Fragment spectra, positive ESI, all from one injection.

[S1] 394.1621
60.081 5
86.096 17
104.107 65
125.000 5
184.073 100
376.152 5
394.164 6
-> Best ion formula, uncertain: C16H29NO8P+. This ion alone may not settle the call. Confidence 0.72. Observed at 0.5 min.
Peak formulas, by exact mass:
  m/z 60.081 C3H10N+
  m/z 86.096 C5H12N+
  m/z 104.107 C5H14NO+
  m/z 125.000 C2H6O4P+
  m/z 184.073 C5H15NO4P+
  m/z 376.152 C16H27NO7P+ (H2O lost)
  m/z 394.164 C16H29NO8P+ precursor

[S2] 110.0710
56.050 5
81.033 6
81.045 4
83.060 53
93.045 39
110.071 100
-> Ion C5H8N3+, likely [M+H]+ of C5H7N3; structure open. Confidence 0.90. Observed at 0.3 min.
Peak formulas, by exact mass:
  m/z 56.050 C3H6N+ (C2H2N2 lost)
  m/z 81.045 C4H5N2+ (CH3N lost)
  m/z 83.060 C4H7N2+ (HCN lost)
  m/z 93.045 C5H5N2+ (NH3 lost)
  m/z 110.071 C5H8N3+ precursor
Ranked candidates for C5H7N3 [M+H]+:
  2-(1H-imidazol-5-yl)ethenamine, NC=Cc1cnc[nH]1, p=0.07
  3,4-diaminopyridine, N=c1cc[nH]cc1N, p=0.04
  something else, p=0.89

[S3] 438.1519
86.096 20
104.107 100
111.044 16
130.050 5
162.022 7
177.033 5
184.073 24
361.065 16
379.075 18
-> Fragments with one fitting formula: 111.044 C6H7O2+, 104.107 C5H14NO+, 86.096 C5H12N+. Commonly read as 104.107 (choline), though other structures fit. No formula scored well. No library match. Observed at 0.5 min.

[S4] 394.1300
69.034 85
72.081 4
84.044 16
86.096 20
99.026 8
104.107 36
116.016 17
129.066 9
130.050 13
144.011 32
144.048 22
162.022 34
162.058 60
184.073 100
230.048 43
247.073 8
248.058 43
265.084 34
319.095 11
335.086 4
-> Fragments with one fitting formula: 130.050 C5H8NO3+, 129.066 C5H9N2O2+, 104.107 C5H14NO+, 86.096 C5H12N+, 84.044 C4H6NO+, 69.034 C4H5O+. Commonly read as 104.107 (choline), 84.044 (glutamate or glutamine fragment), though other structures fit. Formula candidates: C19H24NO6S+ 0.12. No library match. Observed at 0.5 min.

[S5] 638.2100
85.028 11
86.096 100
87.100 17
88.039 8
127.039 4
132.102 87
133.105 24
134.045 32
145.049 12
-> Fragments with one fitting formula: 145.049 C6H9O4+, 132.102 C6H14NO2+, 88.039 C3H6NO2+, 86.096 C5H12N+, 85.028 C4H5O2+. Commonly read as 86.096 (leucine or isoleucine immonium), though other structures fit. Formula candidates: C20H41NNaO20+ 0.14. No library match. Observed at 0.3 min.

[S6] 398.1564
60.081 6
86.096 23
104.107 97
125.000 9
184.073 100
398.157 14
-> Tentatively the lipid LPC 7:2;O2 (C15H28NO9P, [M+H]+). Confidence 0.52. Observed at 0.4 min.
Peak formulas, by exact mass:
  m/z 60.081 C3H10N+
  m/z 86.096 C5H12N+
  m/z 104.107 C5H14NO+
  m/z 125.000 C2H6O4P+
  m/z 184.073 C5H15NO4P+
  m/z 398.157 C15H29NO9P+ precursor

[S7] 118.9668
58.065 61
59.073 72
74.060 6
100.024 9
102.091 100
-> No formula scored well. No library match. Observed at 0.2 min.

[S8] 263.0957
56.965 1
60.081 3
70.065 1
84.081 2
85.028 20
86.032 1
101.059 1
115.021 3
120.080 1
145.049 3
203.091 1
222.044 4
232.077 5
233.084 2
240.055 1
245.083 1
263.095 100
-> Composition C12H15N4OS+; not identified further. Observed at 0.5 min.

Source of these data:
Organism or sample type: Mus musculus
Instrument: Q Exactive
Preparation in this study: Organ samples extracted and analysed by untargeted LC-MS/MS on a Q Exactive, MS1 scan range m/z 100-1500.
Material: liver
Sex: female
Project: ABX 3D Mouse Plates 22-28
